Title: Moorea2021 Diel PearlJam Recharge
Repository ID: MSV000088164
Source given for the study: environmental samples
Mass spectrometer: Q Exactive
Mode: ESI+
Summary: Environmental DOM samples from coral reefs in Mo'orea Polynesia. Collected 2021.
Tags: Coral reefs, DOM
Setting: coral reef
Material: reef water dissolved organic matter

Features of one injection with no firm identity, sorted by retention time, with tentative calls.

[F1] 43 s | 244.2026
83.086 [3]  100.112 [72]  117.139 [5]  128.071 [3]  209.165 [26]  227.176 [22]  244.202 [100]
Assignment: Tentatively N'-(6-aminohexyl)hexanediamide, NCCCCCCNC(=O)CCCCC(N)=O (C12H25N3O2, [M+H]+). Estimated probability 0.52.
Fragment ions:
- 83.086 C6H11+
- 100.112 C6H14N+
- 117.139 C6H17N2+
- 128.071 C6H10NO2+
- 209.165 C12H21N2O+
- 227.176 C12H23N2O2+
- 244.202 precursor
Structure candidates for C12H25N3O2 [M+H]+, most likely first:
- N'-(6-aminohexyl)hexanediamide, NCCCCCCNC(=O)CCCCC(N)=O: 52%
- other: 48%

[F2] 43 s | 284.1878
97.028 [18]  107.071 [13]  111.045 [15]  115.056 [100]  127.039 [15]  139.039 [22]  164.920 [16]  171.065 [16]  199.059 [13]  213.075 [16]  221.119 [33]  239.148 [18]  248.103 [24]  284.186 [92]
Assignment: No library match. Formula: undetermined. Small ions: 139.039 C7H7O3+, 127.039 C6H7O3+, 111.045 C6H7O2+, 107.071 C4H11O3+.

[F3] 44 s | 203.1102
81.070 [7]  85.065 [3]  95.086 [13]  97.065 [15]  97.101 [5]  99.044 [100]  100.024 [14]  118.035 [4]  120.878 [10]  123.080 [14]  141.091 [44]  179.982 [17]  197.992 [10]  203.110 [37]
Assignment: Tentative composition C10H19O2S+. Estimated probability 0.82.
Fragment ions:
- 81.070 C6H9+
- 95.086 C7H11+
- 97.065 C6H9O+
- 97.101 C7H13+
- 99.044 C5H7O2+
- 123.080 C8H11O+
- 141.091 C8H13O2+
- 203.110 precursor
